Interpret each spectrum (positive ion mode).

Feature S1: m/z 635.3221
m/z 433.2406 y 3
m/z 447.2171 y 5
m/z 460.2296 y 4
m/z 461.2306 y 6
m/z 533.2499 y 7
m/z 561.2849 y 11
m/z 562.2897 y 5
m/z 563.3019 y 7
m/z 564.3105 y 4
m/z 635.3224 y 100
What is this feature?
Unassigned. RT = 694 s

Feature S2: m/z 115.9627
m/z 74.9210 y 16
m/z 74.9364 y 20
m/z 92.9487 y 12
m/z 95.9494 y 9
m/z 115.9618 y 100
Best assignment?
Reads as inorganic or metal-containing ion. RT = 699 s

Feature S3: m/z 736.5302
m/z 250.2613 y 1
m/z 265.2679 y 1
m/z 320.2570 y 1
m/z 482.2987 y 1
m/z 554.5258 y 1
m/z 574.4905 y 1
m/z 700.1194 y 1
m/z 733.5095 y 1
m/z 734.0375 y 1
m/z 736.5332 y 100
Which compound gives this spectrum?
The ion is C40H75NNaO9+. Likely class: Sphingolipids. Another ion of the same compound would help confirm this. RT = 700 s.
Annotated peaks: m/z 320.2570 C20H34NO2+ | m/z 736.5332 C40H75NNaO9+ precursor

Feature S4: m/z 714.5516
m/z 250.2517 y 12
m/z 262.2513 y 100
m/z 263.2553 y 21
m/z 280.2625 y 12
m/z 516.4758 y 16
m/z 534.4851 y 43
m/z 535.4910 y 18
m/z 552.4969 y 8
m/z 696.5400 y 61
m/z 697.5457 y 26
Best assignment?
A weak lead: HexCer 34:2;O3, C40H75NO9, [M+H]+. RT = 701 s.
Annotated peaks: m/z 250.2517 C17H32N+ | m/z 262.2513 C18H32N+ | m/z 280.2625 C18H34NO+ | m/z 516.4758 C34H62NO2+ | m/z 534.4851 C34H64NO3+ | m/z 552.4969 C34H66NO4+ | m/z 696.5400 C40H74NO8+ loss of H2O

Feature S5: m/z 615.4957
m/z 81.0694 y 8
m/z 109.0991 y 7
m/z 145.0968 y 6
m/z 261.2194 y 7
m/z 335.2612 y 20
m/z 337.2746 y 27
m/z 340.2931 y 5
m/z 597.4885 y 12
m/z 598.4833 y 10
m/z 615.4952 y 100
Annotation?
The ion is C39H67O5+. RT = 702 s

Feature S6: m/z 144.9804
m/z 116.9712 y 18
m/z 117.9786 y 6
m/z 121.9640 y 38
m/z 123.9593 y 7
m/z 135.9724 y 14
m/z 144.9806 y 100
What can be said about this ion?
Best ion formula, uncertain: C2H7ClO3P+. This scan alone may not settle the call. RT = 708 s

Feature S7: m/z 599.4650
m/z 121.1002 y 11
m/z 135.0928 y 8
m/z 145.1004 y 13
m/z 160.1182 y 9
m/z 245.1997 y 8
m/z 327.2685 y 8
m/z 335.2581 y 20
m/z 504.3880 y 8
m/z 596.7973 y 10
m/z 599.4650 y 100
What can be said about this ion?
The ion is C38H63O5+. This scan alone may not settle the call. RT = 708 s

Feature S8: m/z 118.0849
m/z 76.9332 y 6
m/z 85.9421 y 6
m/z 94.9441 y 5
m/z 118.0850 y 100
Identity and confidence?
Best ion formula, uncertain: C5H12NO2+. This scan alone may not settle the call. RT = 710 s

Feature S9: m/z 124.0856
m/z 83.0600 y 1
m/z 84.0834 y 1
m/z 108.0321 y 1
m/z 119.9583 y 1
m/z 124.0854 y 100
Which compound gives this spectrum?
The ion is C6H10N3+. This scan alone may not settle the call. RT = 722 s

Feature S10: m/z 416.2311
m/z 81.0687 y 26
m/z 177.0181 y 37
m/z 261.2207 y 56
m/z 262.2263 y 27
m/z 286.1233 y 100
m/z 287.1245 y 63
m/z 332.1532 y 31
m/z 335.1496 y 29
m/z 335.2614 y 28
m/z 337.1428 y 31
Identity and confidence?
Unknown. RT = 724 s

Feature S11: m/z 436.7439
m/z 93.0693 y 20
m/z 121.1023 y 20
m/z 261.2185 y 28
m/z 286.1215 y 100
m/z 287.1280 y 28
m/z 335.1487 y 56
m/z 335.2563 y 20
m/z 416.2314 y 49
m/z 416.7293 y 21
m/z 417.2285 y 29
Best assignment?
By mass alone: 93.0693 C7H9+. RT = 727 s

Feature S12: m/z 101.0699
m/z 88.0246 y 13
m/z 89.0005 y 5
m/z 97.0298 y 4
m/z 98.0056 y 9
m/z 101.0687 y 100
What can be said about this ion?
Best ion formula, uncertain: C4H9N2O+. This scan alone may not settle the call. RT = 728 s

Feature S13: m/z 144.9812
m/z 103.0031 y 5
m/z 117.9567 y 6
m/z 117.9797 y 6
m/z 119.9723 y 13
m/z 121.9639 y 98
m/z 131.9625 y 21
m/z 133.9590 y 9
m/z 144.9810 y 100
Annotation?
Reads as inorganic or metal-containing ion. RT = 736 s

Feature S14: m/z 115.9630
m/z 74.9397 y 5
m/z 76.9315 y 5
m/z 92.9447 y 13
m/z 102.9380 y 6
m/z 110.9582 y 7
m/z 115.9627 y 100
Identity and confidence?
Reads as inorganic or metal-containing ion. RT = 737 s

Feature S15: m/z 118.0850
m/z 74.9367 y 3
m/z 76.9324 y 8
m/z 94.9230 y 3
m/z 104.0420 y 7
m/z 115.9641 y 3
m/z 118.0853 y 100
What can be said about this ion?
Best ion formula, uncertain: C5H12NO2+. RT = 742 s

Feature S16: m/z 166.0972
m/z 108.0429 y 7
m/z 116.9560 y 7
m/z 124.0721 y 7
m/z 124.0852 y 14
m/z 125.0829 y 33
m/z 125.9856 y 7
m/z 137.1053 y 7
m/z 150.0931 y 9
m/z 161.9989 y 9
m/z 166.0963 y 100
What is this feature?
Best ion formula, uncertain: C8H12N3O+. This scan alone may not settle the call. RT = 743 s

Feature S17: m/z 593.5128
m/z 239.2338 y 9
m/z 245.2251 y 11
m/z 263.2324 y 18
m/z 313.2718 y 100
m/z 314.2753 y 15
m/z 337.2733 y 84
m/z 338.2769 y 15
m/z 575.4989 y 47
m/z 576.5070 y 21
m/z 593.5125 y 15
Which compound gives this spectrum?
Best ion formula, uncertain: C37H69O5+. RT = 760 s.
Annotated peaks: m/z 239.2338 C16H31O+ | m/z 245.2251 C18H29+ | m/z 263.2324 C18H31O+ | m/z 313.2718 C19H37O3+ | m/z 337.2733 C21H37O3+ | m/z 575.4989 C37H67O4+ loss of H2O | m/z 593.5125 C37H69O5+ precursor

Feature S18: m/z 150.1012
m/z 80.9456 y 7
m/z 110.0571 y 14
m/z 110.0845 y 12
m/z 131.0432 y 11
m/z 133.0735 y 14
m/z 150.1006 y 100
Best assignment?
Best ion formula, uncertain: C8H12N3+. This scan alone may not settle the call. RT = 761 s

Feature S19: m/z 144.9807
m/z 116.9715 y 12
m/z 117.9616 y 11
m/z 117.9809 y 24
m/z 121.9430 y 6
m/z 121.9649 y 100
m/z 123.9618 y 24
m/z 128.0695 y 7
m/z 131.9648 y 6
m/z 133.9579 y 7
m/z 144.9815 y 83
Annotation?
Reads as inorganic or metal-containing ion. RT = 763 s

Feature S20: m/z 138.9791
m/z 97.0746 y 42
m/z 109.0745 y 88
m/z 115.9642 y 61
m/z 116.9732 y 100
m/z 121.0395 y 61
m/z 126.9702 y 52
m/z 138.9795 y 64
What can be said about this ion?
Reads as inorganic or metal-containing ion. This scan alone may not settle the call. RT = 766 s

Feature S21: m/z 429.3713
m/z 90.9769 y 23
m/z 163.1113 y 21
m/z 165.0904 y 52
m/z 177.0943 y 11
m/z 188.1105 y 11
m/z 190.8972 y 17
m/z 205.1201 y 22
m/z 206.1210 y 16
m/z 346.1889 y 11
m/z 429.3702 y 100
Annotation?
Best ion formula, uncertain: C29H49O2+. RT = 767 s

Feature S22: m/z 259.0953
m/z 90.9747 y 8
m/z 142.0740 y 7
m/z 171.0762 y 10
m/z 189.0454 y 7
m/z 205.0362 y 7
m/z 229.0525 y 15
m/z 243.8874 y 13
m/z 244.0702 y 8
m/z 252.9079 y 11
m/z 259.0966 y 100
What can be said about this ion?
The ion is C15H15O4+. This scan alone may not settle the call. RT = 770 s

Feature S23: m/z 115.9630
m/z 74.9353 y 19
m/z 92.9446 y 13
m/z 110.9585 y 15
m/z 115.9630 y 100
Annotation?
Reads as inorganic or metal-containing ion. RT = 771 s

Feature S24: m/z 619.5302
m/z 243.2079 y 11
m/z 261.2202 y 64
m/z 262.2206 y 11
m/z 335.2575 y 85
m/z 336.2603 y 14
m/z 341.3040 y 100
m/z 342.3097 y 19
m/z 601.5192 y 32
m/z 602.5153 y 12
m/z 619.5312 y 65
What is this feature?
Precursor loses H2O to 601.5192. Candidate ion formulas, none certain: C39H71O5+, score 0.86. Top candidate: [M+H]+ of C39H70O5. If C39H71O5+: fragments: 601.5192 C39H69O4+, 341.3040 C21H41O3+, 335.2575 C21H35O3+, 261.2202 C18H29O+, 243.2079 C18H27+. RT = 772 s

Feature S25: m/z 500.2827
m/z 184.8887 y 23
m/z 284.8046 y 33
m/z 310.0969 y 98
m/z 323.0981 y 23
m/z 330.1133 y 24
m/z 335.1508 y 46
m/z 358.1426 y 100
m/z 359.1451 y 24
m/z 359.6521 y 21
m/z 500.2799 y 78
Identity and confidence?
No confident match or formula. RT = 772 s

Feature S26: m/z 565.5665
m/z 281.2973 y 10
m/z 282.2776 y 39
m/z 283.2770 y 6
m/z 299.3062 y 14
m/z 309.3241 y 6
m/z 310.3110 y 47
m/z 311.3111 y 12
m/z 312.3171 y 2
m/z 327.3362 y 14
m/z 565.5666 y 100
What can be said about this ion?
The ion is C36H73N2O2+. This scan alone may not settle the call. RT = 784 s

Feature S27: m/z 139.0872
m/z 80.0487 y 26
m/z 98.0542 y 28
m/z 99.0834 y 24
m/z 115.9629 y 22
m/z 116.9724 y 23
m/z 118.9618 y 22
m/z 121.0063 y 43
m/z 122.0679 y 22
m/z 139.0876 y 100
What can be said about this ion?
Best ion formula, uncertain: C7H11N2O+. This scan alone may not settle the call. RT = 792 s

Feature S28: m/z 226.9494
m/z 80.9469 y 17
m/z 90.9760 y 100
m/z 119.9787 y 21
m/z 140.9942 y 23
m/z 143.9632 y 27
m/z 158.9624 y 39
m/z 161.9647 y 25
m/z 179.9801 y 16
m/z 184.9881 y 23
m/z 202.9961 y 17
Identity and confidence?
Reads as inorganic or metal-containing ion. This scan alone may not settle the call. RT = 799 s

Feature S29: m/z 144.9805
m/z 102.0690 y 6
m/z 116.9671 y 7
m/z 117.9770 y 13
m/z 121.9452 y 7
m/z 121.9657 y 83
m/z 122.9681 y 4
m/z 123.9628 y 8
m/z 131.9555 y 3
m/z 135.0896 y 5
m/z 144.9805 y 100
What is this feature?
Reads as inorganic or metal-containing ion. RT = 801 s

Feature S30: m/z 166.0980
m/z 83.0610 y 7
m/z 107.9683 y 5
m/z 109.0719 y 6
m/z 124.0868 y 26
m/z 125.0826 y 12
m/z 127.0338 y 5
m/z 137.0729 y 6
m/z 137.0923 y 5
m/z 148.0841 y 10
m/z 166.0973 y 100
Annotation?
Best ion formula, uncertain: C8H12N3O+. This scan alone may not settle the call. RT = 804 s

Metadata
Species: Citrus sinensis
Mass spectrometer: maXis 4G
Preparation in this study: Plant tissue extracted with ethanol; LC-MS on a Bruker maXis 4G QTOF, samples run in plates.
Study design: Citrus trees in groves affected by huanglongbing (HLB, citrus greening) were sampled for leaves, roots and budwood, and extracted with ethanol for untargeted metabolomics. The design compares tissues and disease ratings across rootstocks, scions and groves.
Genotype: rootstock: Sour Orange
Strain: Parson Brown
Material: Roots
Health: Survivor
Hlb disease rating: 2.5
Title: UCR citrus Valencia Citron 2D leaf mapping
